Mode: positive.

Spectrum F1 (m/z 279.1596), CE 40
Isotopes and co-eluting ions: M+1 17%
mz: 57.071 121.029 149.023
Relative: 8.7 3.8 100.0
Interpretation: [M+H]+ of C16H22O4; a weak lead is Dibutyl phthalate, CCCCOC(=O)c1ccccc1C(=O)OCCCC or something close to it. Class: Benzene and substituted derivatives. (p = 0.54). tR 801 s.
Assigned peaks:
- m/z 57.071 C4H9+
- m/z 149.023 C8H5O3+
Possible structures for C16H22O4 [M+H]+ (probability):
- Dibutyl phthalate, CCCCOC(=O)c1ccccc1C(=O)OCCCC 0.54
- Diisobutyl phthalate, CC(C)COC(=O)c1ccccc1C(=O)OCC(C)C 0.09
- other 0.37

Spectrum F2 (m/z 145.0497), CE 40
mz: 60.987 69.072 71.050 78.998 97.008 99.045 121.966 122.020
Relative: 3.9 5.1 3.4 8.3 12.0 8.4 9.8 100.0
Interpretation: The ion is C6H9O4+. Much of the strong signal is not assigned to this ion. The spectrum may be mixed. tR 787 s.

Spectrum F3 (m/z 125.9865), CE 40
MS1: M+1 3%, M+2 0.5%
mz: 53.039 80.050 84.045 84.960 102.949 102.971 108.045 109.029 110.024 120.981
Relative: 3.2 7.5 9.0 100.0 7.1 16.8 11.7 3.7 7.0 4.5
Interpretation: Reads as calcium adduct ion (CaC3H4NO2+). (p = 0.65). tR 795 s.

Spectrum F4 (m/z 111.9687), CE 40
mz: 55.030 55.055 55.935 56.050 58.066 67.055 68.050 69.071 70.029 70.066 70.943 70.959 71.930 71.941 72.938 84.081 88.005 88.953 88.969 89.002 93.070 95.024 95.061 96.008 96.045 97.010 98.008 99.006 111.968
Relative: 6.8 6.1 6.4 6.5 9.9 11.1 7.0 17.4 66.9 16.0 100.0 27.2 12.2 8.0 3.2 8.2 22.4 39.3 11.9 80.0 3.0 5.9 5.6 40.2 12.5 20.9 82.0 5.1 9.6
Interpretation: Reads as inorganic or metal-containing ion. A better scan would help confirm this. (p = 0.78) The spectrum may be mixed. tR 790 s.

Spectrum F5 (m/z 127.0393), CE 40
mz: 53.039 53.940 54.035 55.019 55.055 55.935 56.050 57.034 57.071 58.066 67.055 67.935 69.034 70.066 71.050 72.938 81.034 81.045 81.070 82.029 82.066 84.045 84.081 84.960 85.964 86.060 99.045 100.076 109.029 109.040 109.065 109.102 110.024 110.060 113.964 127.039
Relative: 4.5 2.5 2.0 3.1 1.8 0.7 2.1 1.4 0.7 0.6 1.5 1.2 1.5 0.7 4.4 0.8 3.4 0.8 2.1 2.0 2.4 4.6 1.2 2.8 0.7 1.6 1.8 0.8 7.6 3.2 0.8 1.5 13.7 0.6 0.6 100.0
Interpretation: Tentative composition C6H7O3+. The spectrum may be mixed. tR 800 s.

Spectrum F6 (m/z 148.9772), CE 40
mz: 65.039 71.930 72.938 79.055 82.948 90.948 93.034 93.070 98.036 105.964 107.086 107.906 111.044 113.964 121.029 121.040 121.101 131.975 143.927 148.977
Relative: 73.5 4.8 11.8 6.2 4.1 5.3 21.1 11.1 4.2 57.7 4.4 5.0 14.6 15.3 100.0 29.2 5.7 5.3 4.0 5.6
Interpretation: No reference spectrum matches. No confident formula. The spectrum may be mixed. tR 788 s.

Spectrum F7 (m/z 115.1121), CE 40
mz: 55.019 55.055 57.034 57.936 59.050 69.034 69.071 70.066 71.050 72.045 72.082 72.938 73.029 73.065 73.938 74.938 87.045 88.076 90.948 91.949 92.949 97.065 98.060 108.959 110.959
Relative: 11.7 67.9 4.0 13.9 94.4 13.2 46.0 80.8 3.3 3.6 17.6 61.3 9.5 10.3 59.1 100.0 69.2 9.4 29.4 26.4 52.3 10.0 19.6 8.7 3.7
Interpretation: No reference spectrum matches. No confident formula. Precursor loses C2H6O to 69.071, C4H8 to 59.050. Low-mass fragments fit 73.065 C4H9O+, 72.082 C4H10N+, 70.066 C4H8N+, 69.071 C5H9+, 59.050 C3H7O+, 55.055 C4H7+. The spectrum may be mixed. tR 801 s.

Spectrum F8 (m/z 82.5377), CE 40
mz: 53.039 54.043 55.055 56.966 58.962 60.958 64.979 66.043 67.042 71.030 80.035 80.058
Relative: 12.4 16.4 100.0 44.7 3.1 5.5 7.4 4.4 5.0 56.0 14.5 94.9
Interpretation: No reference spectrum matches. No confident formula. The spectrum may be mixed. tR 789 s.

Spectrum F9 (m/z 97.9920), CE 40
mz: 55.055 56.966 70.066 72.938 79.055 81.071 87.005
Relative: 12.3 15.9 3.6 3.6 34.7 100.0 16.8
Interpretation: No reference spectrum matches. No confident formula. The spectrum may be mixed. tR 785 s.

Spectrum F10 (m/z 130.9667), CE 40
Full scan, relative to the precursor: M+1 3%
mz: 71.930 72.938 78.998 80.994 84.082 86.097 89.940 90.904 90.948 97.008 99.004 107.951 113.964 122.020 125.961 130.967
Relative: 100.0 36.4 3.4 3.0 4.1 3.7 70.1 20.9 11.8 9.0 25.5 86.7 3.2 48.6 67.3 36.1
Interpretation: Reads as inorganic or metal-containing ion. (p = 0.80). tR 786 s.

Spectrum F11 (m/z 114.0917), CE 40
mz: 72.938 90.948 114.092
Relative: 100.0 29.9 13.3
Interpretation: Tentative composition C6H12NO+. Much of the strong signal is not assigned to this ion. The spectrum may be mixed. tR 786 s.

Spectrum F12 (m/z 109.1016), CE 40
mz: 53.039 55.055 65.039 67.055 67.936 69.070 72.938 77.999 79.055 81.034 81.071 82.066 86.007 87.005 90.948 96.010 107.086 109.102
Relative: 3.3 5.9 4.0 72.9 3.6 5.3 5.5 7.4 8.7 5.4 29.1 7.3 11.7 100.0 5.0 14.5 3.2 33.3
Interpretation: The ion is C8H13+. The spectrum may be mixed. tR 793 s.

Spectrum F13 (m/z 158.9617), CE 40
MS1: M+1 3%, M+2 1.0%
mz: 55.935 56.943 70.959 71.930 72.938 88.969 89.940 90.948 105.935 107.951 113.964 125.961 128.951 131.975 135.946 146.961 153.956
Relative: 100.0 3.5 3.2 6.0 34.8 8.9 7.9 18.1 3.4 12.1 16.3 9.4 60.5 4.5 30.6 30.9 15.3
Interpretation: Reads as inorganic or metal-containing ion. (p = 0.80). tR 797 s.

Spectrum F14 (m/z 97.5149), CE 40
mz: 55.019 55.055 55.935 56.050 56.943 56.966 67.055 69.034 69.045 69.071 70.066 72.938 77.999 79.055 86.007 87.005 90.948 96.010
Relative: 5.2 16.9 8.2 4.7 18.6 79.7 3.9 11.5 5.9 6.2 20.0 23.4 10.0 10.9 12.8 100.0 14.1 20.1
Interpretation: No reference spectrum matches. No confident formula. The spectrum may be mixed. tR 798 s.

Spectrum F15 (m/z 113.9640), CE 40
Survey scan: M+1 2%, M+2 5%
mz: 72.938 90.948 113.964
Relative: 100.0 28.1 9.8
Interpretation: Reads as inorganic or metal-containing ion. (p = 0.80). tR 789 s.

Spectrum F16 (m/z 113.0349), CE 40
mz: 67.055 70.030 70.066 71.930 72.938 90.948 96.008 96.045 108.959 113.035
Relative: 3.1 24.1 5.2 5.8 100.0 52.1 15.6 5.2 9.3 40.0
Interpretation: The ion is C4H5N2O2+. Much of the strong signal is not assigned to this ion. The spectrum may be mixed. tR 790 s.

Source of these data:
Source: Mus musculus
Instrument: ABI Sciex 5600 TripleTOF
Treatment: ovariectomy plus saline injection
Material: Feces
Sample metadata: sample source: feces
Study: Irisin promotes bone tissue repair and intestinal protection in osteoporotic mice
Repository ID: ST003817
